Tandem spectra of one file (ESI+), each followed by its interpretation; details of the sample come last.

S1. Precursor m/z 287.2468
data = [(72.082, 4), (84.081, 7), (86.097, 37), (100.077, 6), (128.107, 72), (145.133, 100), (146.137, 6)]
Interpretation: Ion formula probably C14H31N4O2+. Class: Carboxylic acids and derivatives. Observed at 21 s.
Peak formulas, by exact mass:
m/z 84.081 C5H10N+
m/z 86.097 C5H12N+
m/z 128.107 C7H14NO+
m/z 145.133 C7H17N2O+

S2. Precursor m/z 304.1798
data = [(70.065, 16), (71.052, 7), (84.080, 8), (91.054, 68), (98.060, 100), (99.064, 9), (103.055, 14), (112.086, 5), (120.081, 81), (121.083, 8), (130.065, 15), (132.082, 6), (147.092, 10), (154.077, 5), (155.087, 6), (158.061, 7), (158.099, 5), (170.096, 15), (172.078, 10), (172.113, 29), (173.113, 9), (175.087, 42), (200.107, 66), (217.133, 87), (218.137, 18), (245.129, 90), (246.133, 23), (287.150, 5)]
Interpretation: Likely N=C(N)NCCCC1NC(=O)C(Cc2ccccc2)NC1=O or a close isomer (C15H21N5O2, [M+H]+). Class: Carboxylic acids and derivatives. Observed at 154 s.
Peak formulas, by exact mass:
m/z 70.065 C4H8N+
m/z 84.080 C5H10N+
m/z 91.054 C7H7+
m/z 98.060 C5H8NO+
m/z 112.086 C5H10N3+
m/z 120.081 C8H10N+
m/z 130.065 C9H8N+
m/z 147.092 C9H11N2+
m/z 170.096 C12H12N+
m/z 172.113 C12H14N+
m/z 175.087 C10H11N2O+
m/z 200.107 C13H14NO+
m/z 217.133 C13H17N2O+ (loss of C2H5N3O)
m/z 245.129 C14H17N2O2+ (loss of CH5N3)
m/z 287.150 C15H19N4O2+ (loss of NH3)
Candidates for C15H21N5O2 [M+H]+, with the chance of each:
N=C(N)NCCCC1NC(=O)C(Cc2ccccc2)NC1=O: 0.76
not listed: 0.24

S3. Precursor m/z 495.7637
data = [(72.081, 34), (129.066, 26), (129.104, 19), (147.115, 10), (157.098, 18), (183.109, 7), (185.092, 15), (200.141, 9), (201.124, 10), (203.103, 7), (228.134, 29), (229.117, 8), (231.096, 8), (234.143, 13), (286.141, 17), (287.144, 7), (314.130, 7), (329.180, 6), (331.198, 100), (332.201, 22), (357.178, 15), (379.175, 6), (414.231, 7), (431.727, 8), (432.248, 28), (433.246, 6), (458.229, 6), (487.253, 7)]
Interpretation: Fragments with one fitting formula: 129.066 C5H9N2O2+, 72.081 C4H10N+. Observed at 155 s.

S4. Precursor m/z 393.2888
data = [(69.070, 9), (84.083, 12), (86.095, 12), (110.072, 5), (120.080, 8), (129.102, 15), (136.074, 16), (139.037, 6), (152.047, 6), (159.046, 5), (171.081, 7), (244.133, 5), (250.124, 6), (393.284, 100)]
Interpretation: C19H38N4NaO3+; most likely C19H38N4O3 as [M+Na]+. No structure assigned. This ion alone may not settle the call. Observed at 173 s.
Peak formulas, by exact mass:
m/z 69.070 C5H9+
m/z 129.102 C6H13N2O+
m/z 136.074 C6H8N4+•
m/z 139.037 C5H8NaO3+
m/z 171.081 C12H11O+
m/z 393.284 precursor

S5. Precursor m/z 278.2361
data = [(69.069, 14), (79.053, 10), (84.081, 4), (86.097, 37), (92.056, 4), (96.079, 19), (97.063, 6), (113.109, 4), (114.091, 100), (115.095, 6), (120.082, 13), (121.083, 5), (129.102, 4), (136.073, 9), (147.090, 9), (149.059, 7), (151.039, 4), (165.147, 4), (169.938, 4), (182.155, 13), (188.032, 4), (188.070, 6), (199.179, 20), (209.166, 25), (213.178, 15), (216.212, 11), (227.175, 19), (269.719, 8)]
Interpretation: Fragments with one fitting formula: 69.069 C5H9+. Observed at 177 s.

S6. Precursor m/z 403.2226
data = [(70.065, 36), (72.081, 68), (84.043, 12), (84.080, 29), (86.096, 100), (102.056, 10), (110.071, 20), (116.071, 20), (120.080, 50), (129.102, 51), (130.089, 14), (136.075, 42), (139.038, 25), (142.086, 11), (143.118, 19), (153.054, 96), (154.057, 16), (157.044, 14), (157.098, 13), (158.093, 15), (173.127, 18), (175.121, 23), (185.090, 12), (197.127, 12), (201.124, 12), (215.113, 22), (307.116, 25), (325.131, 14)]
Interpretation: Ion formula probably C17H31N4O7+. This spectrum alone may not be enough to confirm it. Observed at 189 s.
Peak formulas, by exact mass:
m/z 70.065 C4H8N+
m/z 72.081 C4H10N+
m/z 84.080 C5H10N+
m/z 86.096 C5H12N+
m/z 102.056 C4H8NO2+
m/z 110.071 C5H8N3+
m/z 116.071 C5H10NO2+
m/z 120.080 C8H10N+
m/z 129.102 C6H13N2O+
m/z 136.075 C8H10NO+
m/z 139.038 C7H7O3+
m/z 142.086 C7H12NO2+
m/z 143.118 C7H15N2O+
m/z 153.054 C8H9O3+
m/z 157.098 C7H13N2O2+
m/z 158.093 C6H12N3O2+
m/z 215.113 C8H15N4O3+
m/z 307.116 C14H17N3O5+•

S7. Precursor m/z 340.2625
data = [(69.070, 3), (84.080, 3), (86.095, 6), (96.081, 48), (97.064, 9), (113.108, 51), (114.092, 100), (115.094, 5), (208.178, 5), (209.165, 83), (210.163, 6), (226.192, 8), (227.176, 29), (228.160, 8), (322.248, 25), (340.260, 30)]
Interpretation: [M+H]+ of C18H33N3O3, probably O=C1CCCCCNC(=O)CCCCCNC(=O)CCCCCN1. Class: Lactams. Observed at 190 s.
Peak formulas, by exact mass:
m/z 96.081 C6H10N+
m/z 97.064 C6H9O+
m/z 113.108 C6H13N2+
m/z 114.092 C6H12NO+
m/z 209.165 C12H21N2O+
m/z 226.192 C12H24N3O+
m/z 227.176 C12H23N2O2+
m/z 228.160 C12H22NO3+
m/z 322.248 C18H32N3O2+ (loss of H2O)
m/z 340.260 precursor
Candidates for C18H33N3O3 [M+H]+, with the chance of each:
O=C1CCCCCNC(=O)CCCCCNC(=O)CCCCCN1: 0.74
not listed: 0.26

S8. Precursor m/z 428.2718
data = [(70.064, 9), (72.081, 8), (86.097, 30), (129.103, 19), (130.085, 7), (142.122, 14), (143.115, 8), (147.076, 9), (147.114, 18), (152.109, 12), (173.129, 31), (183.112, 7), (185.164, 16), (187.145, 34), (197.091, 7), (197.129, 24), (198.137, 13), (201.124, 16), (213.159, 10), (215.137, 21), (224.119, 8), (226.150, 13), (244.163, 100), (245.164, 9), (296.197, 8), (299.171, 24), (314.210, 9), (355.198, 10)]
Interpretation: Fragments with one fitting formula: 173.129 C8H17N2O2+, 147.076 C5H11N2O3+, 142.122 C8H16NO+, 129.103 C6H13N2O+, 86.097 C5H12N+, 72.081 C4H10N+. Observed at 192 s.

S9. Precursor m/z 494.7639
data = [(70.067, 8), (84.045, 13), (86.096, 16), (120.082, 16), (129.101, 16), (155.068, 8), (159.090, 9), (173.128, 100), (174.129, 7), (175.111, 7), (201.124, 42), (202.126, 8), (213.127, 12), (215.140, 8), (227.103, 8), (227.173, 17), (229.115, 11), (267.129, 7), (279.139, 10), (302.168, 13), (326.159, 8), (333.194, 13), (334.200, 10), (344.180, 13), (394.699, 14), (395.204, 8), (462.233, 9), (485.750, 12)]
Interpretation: Fragments with one fitting formula: 173.128 C8H17N2O2+. Observed at 200 s.

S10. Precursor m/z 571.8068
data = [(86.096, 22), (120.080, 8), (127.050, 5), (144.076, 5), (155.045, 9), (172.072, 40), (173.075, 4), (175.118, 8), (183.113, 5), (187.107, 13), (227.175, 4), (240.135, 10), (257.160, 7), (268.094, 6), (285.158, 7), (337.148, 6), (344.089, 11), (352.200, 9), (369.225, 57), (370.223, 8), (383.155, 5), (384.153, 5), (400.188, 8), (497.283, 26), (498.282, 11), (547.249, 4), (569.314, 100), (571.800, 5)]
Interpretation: Fragments with one fitting formula: 172.072 C6H10N3O3+, 155.045 C6H7N2O3+, 127.050 C5H7N2O2+, 120.080 C8H10N+, 86.096 C5H12N+. Observed at 213 s.

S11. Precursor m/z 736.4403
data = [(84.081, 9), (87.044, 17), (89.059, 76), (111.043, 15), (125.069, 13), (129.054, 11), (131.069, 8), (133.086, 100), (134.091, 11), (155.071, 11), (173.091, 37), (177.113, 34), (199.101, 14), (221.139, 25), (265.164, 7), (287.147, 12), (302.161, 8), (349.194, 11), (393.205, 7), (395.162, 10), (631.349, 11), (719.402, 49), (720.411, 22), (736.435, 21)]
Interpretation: Fragments with one fitting formula: 133.086 C6H13O3+, 89.059 C4H9O2+, 87.044 C4H7O2+, 84.081 C5H10N+. Observed at 221 s.

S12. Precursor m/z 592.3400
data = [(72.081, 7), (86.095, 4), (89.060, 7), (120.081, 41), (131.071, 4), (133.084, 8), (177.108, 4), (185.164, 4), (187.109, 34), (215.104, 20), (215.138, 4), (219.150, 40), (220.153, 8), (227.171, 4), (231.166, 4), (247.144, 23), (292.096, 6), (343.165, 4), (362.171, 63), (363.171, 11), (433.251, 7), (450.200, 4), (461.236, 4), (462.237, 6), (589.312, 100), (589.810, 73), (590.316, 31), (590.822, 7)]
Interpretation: The ion is C29H46N5O8+. This scan alone may not settle the call. Observed at 235 s.

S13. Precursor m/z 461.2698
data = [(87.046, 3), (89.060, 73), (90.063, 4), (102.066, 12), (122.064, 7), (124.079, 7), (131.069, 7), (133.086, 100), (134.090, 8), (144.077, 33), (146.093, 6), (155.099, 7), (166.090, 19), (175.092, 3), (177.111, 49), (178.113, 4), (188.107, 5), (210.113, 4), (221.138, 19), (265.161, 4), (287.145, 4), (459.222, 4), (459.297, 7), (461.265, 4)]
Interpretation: Fragments with one fitting formula: 144.077 C5H10N3O2+, 133.086 C6H13O3+, 102.066 C3H8N3O+. Observed at 237 s.

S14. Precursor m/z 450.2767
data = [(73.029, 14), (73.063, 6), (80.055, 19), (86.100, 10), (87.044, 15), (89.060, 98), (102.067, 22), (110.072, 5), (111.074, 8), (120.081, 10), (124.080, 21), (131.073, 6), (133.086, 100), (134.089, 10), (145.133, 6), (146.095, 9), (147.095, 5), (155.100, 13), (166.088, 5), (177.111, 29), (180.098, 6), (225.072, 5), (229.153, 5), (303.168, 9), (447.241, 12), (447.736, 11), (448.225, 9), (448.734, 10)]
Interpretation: Fragments with one fitting formula: 145.133 C7H17N2O+, 133.086 C6H13O3+, 120.081 C8H10N+, 89.060 C4H9O2+, 87.044 C4H7O2+. Observed at 237 s.

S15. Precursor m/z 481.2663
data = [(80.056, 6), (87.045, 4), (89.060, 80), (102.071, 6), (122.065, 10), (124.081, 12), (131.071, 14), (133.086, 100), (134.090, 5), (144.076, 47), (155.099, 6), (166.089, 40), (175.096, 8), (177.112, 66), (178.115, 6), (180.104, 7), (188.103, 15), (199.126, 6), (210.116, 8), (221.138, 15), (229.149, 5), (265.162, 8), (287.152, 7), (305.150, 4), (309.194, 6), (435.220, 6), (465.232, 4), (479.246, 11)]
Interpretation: [M+Na]+ of C20H42O11, probably decaethylene glycol, OCCOCCOCCOCCOCCOCCOCCOCCOCCOCCO. Observed at 239 s.
Peak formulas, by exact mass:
m/z 87.045 C4H7O2+
m/z 89.060 C4H9O2+
m/z 131.071 C6H11O3+
m/z 133.086 C6H13O3+
m/z 175.096 C8H15O4+
m/z 177.112 C8H17O4+
m/z 221.138 C10H21O5+
m/z 435.220 C18H36NaO10+ (loss of C2H6O)
Candidates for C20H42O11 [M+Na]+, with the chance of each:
decaethylene glycol, OCCOCCOCCOCCOCCOCCOCCOCCOCCOCCO: 0.75
not listed: 0.25

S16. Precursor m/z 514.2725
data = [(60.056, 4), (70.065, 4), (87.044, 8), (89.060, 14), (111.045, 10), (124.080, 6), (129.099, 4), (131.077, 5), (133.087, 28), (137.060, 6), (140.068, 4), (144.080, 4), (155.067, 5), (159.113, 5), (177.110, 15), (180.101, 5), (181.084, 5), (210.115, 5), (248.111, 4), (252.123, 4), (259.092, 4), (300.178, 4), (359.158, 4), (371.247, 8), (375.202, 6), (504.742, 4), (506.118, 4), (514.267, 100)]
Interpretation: Fragments with one fitting formula: 159.113 C7H15N2O2+, 144.080 C10H10N+, 89.060 C4H9O2+, 87.044 C4H7O2+, 70.065 C4H8N+. Observed at 240 s.

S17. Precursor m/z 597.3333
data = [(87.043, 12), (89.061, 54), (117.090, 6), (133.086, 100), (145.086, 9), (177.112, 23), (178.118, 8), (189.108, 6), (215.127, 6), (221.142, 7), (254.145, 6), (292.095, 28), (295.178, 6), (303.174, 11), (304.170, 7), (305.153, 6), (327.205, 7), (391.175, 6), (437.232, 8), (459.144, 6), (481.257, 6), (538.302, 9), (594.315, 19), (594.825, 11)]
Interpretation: Fragments with one fitting formula: 145.086 C7H13O3+, 133.086 C6H13O3+. Observed at 243 s.

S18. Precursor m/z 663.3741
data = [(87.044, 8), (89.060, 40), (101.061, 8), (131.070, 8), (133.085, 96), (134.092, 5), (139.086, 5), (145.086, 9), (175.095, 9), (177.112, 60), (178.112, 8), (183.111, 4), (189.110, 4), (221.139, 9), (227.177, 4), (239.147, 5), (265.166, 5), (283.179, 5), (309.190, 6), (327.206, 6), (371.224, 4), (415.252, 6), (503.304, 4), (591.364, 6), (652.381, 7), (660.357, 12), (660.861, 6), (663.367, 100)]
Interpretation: Fragments with one fitting formula: 145.086 C7H13O3+, 133.085 C6H13O3+, 131.070 C6H11O3+, 89.060 C4H9O2+, 87.044 C4H7O2+. Observed at 248 s.

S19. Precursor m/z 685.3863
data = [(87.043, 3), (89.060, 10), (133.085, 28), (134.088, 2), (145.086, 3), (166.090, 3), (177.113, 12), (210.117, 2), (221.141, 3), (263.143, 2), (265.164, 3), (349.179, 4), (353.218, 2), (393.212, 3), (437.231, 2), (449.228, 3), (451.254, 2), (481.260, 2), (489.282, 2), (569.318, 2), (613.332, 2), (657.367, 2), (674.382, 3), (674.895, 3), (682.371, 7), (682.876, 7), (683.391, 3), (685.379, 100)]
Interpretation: Fragments with one fitting formula: 145.086 C7H13O3+, 133.085 C6H13O3+, 89.060 C4H9O2+. Observed at 249 s.

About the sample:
Organism or sample type: Homo sapiens
MS platform: maXis
Clinical group: Crohn's disease
Material: feces
Dataset: IBD 200 Human Fecal and Serum Samples 020520
